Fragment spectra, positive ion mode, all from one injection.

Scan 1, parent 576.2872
[102.0528 15]  [136.0764 12][C8H10NO+]  [144.0664 8][C6H10NO3+]  [154.0558 8]  [155.1155 7]  [162.0528 8]  [168.0666 8]  [171.0745 11][C5H9N5O2+•]  [172.0674 7]  [173.1254 9]  [189.0871 100][C7H13N2O4+]  [197.1278 16][C10H17N2O2+]  [199.0688 7]  [200.1434 8][C14H18N+]  [201.1229 11][C9H17N2O3+]  [215.1397 23][C10H19N2O3+]  [216.1017 8][C13H14NO2+]  [217.0832 84]  [228.1341 11][C10H18N3O3+]  [231.0975 11][C9H15N2O5+]  [231.1731 14][C14H21N3+•]  [241.0799 9]  [241.1142 7][C6H17N4O6+]  [243.1323 13][C9H17N5O3+•]  [244.1723 10]  [255.1329 10][C12H19N2O4+]  [259.0965 7][C15H15O4+]  [305.1247 8][C14H17N4O4+]  [335.1661 11]  [340.1469 8][C10H22N5O8+]  [346.1252 78][C13H20N3O8+]  [347.1213 7]  [354.2093 8]  [363.1543 7]  [364.1450 9][C12H22N5O8+]  [574.2610 11]
Best ion formula, uncertain: C24H42N5O11+. RT 157 s.
Candidates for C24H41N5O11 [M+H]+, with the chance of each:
CCC(C)C(N)C(=O)NC(CCC(=O)O)C(=O)NC(CO)C(=O)NC(CCC(=O)O)C(=O)NC(C(=O)O)C(C)C: 8%
CC(C)CC(NC(=O)C(NC(=O)C(CCC(=O)O)NC(=O)C(CCC(=O)O)NC(=O)C(N)CO)C(C)C)C(=O)O (in silico): 6%
CC(C)CC(NC(=O)C(NC(=O)C(NC(=O)C(N)CC(=O)O)C(C)O)C(C)C)C(=O)NC(CCC(=O)O)C(=O)O: 4%
something else: 82%

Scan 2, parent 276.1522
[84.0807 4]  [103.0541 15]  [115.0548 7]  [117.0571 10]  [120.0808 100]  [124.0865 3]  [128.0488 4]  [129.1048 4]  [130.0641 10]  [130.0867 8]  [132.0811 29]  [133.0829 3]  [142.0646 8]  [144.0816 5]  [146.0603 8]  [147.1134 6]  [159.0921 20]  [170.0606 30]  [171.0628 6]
Small ions: 159.0921 C10H11N2+, 142.0646 C10H8N+, 132.0811 C9H10N+, 120.0808 C8H10N+, 103.0541 C8H7+. Possible markers: 159.0921 (tryptophan immonium), 120.0808 (phenylalanine immonium). No formula scored well. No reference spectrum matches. RT 159 s.

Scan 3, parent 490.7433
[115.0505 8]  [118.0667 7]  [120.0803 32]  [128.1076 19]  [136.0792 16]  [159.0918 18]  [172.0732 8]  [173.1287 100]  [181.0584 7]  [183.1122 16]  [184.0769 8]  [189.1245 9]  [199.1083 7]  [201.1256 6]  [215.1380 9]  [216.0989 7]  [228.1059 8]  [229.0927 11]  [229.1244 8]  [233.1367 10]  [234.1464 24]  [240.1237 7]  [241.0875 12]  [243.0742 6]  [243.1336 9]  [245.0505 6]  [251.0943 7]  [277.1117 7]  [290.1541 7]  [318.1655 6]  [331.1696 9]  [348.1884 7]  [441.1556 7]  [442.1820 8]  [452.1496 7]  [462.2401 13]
Small ions: 173.1287 C8H17N2O2+, 159.0918 C10H11N2+, 120.0803 C8H10N+, 115.0505 C4H7N2O2+. Possible markers: 159.0918 (tryptophan immonium), 120.0803 (phenylalanine immonium). No formula scored well. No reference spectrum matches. RT 159 s.

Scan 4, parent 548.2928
[86.0967 6][C5H12N+]  [110.0725 8]  [130.0869 13][C6H12NO2+]  [136.0742 16][C6H8N4+•]  [141.1007 7]  [156.1030 5]  [159.0927 13]  [175.1085 18][C7H15N2O3+]  [183.1186 5]  [185.0925 21][C8H13N2O3+]  [187.0922 4]  [187.1450 5][C9H19N2O2+]  [191.1157 5]  [200.1365 5]  [201.1235 100][C9H17N2O3+]  [203.1022 26][C8H15N2O4+]  [218.1478 15]  [219.1315 13]  [229.1177 33][C10H17N2O4+]  [234.1262 11]  [258.1461 10]  [279.1370 4][C19H19O2+]  [284.1595 14][C13H22N3O4+]  [286.1403 5][C12H20N3O5+]  [289.1374 10]  [306.1606 5]  [312.1534 12]  [317.1248 5]  [320.1330 6][C13H22NO8+]  [320.1777 8]  [326.1708 6][C15H24N3O5+]  [330.1635 12]  [365.2185 6][C18H29N4O4+]  [396.1850 4]  [413.2029 7][C18H29N4O7+]  [512.2664 6]
C23H42N5O10+; most likely C23H41N5O10 as [M+H]+. No structure assigned. A better scan would help confirm this. RT 159 s.

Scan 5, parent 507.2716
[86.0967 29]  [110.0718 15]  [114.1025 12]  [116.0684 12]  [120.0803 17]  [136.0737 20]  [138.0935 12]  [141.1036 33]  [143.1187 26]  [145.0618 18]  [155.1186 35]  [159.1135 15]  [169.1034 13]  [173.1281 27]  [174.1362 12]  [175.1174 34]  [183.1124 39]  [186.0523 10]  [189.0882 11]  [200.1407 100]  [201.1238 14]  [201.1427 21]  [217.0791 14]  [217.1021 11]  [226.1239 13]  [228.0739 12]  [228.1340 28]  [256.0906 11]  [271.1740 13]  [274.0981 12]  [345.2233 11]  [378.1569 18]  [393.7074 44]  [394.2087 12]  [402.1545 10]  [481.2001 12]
Small ions: 173.1281 C8H17N2O2+, 120.0803 C8H10N+, 114.1025 C5H12N3+, 86.0967 C5H12N+. Possible markers: 120.0803 (phenylalanine immonium), 86.0967 (leucine or isoleucine immonium). No formula scored well. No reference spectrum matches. RT 160 s.

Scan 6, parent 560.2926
[98.0985 8]  [128.0707 28][C6H10NO2+]  [129.1037 3]  [156.1017 3]  [173.1281 27][C8H17N2O2+]  [174.1336 3]  [185.0949 4]  [199.1429 9]  [200.1487 3]  [201.1247 11]  [209.1267 3]  [215.1017 3]  [217.0816 5][C8H13N2O5+]  [219.1328 4]  [225.0877 12][C10H13N2O4+]  [227.1391 99][C11H19N2O3+]  [228.1436 12]  [243.0981 13][C10H15N2O5+]  [255.1342 100][C12H19N2O4+]  [256.1377 15]  [272.1364 4]  [314.1676 4]  [324.1559 46][C15H22N3O5+]  [325.1588 5]  [338.1725 6]  [342.1653 61][C15H24N3O6+]  [343.1683 11]  [409.2458 7]  [427.2546 4]  [437.2390 7]  [455.2542 4]  [542.2916 5]  [560.2940 7][C24H42N5O10+ precursor]
C24H42N5O10+; most likely C24H41N5O10 as [M+H]+. No structure assigned. RT 161 s.

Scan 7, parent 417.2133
[110.0703 16][C5H8N3+]  [116.0695 21]  [120.0812 51][C8H10N+]  [127.0949 6]  [128.0689 6]  [136.0780 9]  [143.0746 6]  [143.1194 8]  [147.1132 9][C6H15N2O2+]  [155.0819 20][C7H11N2O2+]  [171.1095 7]  [173.0914 100][C7H13N2O3+]  [173.1227 10]  [174.0668 7][C9H8N3O+]  [187.1152 8]  [189.1319 7]  [201.1428 7]  [213.1162 8]  [217.0787 7]  [217.1341 36][C13H17N2O+]  [223.1078 8][C11H15N2O3+]  [227.1006 7]  [229.1188 13][C10H17N2O4+]  [235.1118 7][C17H15O+]  [245.1272 24]  [258.1840 8]  [268.1022 6]  [270.1446 84][C12H20N3O4+]  [271.1431 11][C16H19N2O2+]  [275.1421 9]  [276.2111 11]  [280.1254 10]  [285.1326 7]  [321.2342 6]  [330.1436 15][C17H20N3O4+ (C4H9NO lost)]  [339.2264 13]
Best ion formula, uncertain: C21H29N4O5+. RT 164 s.
Candidates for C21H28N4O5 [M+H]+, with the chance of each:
NC(Cc1ccccc1)C(=O)N1CCCC1C(=O)NCC(=O)N1CCCC1C(=O)O: 21%
O=C(O)CNC(=O)C1CCCN1C(=O)C(Cc1ccccc1)NC(=O)C1CCCN1: 14%
NC(Cc1ccccc1)C(=O)N1CCCC1C(=O)N1CCCC1C(=O)NCC(=O)O (in silico): 4%
something else: 61%

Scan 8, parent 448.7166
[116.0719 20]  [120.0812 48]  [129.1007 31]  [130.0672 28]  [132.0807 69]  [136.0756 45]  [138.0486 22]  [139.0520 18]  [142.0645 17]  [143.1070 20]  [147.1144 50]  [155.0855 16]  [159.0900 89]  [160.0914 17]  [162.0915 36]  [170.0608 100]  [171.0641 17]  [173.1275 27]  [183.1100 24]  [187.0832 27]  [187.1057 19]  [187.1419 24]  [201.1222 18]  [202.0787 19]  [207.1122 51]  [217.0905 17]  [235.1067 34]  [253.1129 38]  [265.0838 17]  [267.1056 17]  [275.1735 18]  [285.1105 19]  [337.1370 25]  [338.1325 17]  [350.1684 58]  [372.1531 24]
Small ions: 155.0855 C12H11+, 143.1070 C8H15O2+, 142.0645 C10H8N+, 136.0756 C8H10NO+, 132.0807 C9H10N+, 120.0812 C8H10N+. Possible markers: 136.0756 (tyrosine immonium), 120.0812 (phenylalanine immonium). No formula scored well. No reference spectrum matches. RT 164 s.

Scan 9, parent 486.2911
[110.0727 17]  [116.0731 11]  [118.0860 14][C5H12NO2+]  [120.0790 10]  [130.0907 9]  [157.0731 7]  [157.1324 10]  [159.0766 11][C6H11N2O3+]  [167.0836 11]  [173.0961 10][C12H13O+]  [178.0529 7]  [182.0832 8]  [183.1105 13][C7H13N5O+•]  [185.0899 14][C6H11N5O2+•]  [185.1289 21][C9H17N2O2+]  [187.0876 9]  [187.1066 9]  [188.0689 7]  [197.0864 11]  [197.1286 24][C10H17N2O2+]  [199.1421 8]  [204.0840 7]  [209.0947 7]  [215.1389 100][C10H19N2O3+]  [216.1472 12]  [217.1365 10]  [225.1248 8]  [228.1368 15][C13H16N4+•]  [229.1187 15][C10H17N2O4+]  [231.0945 10]  [243.1358 11][C14H17N3O+•]  [295.1252 7][C9H19N4O7+]  [302.1716 13][C13H24N3O5+]  [332.0258 10]  [399.2009 7]  [433.1779 7]
C22H40N5O7+; most likely C22H39N5O7 as [M+H]+. No structure assigned. Likely class: Polypeptides. A better scan would help confirm this. RT 164 s.
Candidates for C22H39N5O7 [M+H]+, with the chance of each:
CC(C)CC(N)C(=O)NC(C)C(=O)NC(CO)C(=O)N1CCCC1C(=O)NC(C(=O)O)C(C)C (in silico): 7%
CC(C)CC(NC(=O)C(C)N)C(=O)NC(CO)C(=O)N1CCCC1C(=O)NC(C(=O)O)C(C)C (in silico): 3%
something else: 90%

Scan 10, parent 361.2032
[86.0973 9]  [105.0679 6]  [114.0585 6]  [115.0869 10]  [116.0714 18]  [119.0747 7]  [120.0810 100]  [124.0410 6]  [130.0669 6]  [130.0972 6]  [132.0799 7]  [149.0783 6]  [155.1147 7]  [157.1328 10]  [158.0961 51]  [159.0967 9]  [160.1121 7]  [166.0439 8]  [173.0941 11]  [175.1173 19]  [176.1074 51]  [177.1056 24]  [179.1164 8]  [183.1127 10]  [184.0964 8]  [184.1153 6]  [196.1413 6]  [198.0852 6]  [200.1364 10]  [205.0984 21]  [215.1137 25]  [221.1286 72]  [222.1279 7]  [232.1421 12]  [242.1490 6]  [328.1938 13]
Small ions: 160.1121 C11H14N+, 158.0961 C11H12N+, 130.0972 C5H12N3O+, 120.0810 C8H10N+, 115.0869 C5H11N2O+. Possible markers: 120.0810 (phenylalanine immonium). No formula scored well. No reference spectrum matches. RT 165 s.

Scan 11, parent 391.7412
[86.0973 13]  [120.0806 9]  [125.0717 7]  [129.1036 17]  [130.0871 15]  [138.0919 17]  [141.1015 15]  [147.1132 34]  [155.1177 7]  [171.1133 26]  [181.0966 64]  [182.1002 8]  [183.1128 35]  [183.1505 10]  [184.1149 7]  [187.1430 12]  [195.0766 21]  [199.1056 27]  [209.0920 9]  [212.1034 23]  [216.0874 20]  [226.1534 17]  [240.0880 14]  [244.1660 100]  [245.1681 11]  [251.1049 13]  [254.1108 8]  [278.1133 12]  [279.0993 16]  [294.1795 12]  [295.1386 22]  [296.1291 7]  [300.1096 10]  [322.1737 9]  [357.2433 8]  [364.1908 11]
Small ions: 155.1177 C8H15N2O+, 147.1132 C6H15N2O2+, 120.0806 C8H10N+. No formula scored well. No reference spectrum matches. RT 166 s.

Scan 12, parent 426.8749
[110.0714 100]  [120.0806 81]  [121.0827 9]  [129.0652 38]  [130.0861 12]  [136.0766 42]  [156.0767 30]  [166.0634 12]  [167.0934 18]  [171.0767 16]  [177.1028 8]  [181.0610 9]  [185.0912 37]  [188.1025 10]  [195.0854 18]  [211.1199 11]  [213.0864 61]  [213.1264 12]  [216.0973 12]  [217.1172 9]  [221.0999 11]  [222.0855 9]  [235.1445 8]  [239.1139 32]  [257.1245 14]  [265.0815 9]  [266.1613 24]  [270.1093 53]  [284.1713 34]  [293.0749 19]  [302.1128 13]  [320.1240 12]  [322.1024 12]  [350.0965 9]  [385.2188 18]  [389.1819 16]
Small ions: 171.0767 C7H11N2O3+, 156.0767 C6H10N3O2+, 130.0861 C6H12NO2+, 120.0806 C8H10N+, 110.0714 C5H8N3+. Possible markers: 120.0806 (phenylalanine immonium), 110.0714 (histidine immonium). No formula scored well. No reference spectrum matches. RT 167 s.

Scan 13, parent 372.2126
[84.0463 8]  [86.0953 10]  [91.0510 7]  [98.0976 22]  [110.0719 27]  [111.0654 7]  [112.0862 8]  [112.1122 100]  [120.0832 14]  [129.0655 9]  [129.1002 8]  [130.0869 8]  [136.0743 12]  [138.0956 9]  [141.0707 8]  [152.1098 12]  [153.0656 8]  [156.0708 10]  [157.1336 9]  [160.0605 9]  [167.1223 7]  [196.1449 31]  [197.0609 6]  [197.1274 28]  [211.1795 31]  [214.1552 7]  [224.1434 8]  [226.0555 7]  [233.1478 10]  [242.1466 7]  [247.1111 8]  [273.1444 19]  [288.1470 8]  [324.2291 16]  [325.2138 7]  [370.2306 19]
Small ions: 160.0605 C6H10NO4+, 157.1336 C8H17N2O+, 153.0656 C7H9N2O2+, 129.0655 C5H9N2O2+, 112.1122 C7H14N+. No formula scored well. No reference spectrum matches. RT 170 s.

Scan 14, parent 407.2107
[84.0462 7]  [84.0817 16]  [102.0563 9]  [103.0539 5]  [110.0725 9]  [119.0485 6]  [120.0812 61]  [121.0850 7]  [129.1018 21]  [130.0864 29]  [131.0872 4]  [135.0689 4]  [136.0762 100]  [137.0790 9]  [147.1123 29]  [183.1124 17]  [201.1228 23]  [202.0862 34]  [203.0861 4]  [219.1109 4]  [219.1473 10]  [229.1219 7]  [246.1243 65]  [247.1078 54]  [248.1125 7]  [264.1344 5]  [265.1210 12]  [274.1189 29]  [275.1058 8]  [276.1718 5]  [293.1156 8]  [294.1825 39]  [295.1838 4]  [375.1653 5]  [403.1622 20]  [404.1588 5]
Small ions: 147.1123 C6H15N2O2+, 130.0864 C6H12NO2+, 129.1018 C6H13N2O+, 120.0812 C8H10N+. Possible markers: 120.0812 (phenylalanine immonium). No formula scored well. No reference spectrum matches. RT 172 s.

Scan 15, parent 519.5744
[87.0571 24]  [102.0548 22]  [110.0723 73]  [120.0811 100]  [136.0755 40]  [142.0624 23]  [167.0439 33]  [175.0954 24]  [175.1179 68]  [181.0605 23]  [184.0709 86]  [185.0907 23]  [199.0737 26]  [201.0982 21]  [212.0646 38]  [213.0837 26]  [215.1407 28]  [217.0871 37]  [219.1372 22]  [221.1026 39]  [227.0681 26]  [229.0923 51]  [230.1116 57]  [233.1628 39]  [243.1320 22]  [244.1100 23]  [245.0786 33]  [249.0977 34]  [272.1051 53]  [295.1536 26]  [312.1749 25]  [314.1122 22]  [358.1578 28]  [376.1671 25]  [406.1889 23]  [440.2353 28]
Small ions: 136.0755 C8H10NO+, 120.0811 C8H10N+, 102.0548 C4H8NO2+. Possible markers: 136.0755 (tyrosine immonium), 120.0811 (phenylalanine immonium). No formula scored well. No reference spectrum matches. RT 173 s.

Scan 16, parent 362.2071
[100.0764 10][C5H10NO+]  [103.0540 5][C8H7+]  [114.0546 4]  [116.0706 24][C5H10NO2+]  [120.0808 100][C8H10N+]  [121.0837 9]  [131.0496 7][C9H7O+]  [201.1385 28][C13H17N2+]  [202.1233 13][C13H16NO+]  [204.1028 3]  [229.1345 4]  [230.1175 14][C14H16NO2+]  [247.1439 50][C14H19N2O2+]  [248.1453 6]  [263.1386 6][C14H19N2O3+ (C5H9NO lost)]  [345.1796 5][C19H25N2O4+ (NH3 lost)]
[M+H]+ of C19H27N3O4; a weak lead is Val-Phe-Pro, CC(C)C(N)C(=O)NC(Cc1ccccc1)C(=O)N1CCCC1C(=O)O or something close to it. Likely class: Carboxylic acids and derivatives. RT 175 s.
Candidates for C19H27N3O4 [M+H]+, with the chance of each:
Val-Phe-Pro, CC(C)C(N)C(=O)NC(Cc1ccccc1)C(=O)N1CCCC1C(=O)O: 7%
Phe-Val-Pro, CC(C)C(NC(=O)C(N)Cc1ccccc1)C(=O)N1CCCC1C(=O)O: 5%
something else: 88%

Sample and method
Organism or sample type: Mus musculus
Mass spectrometer: impact
Extract: methanol-water (1:1)
Method: C18 RP-UHPLC, Bruker Maxis Impact, positive ESI
Health: healthy
Material: caecum tissue
Project: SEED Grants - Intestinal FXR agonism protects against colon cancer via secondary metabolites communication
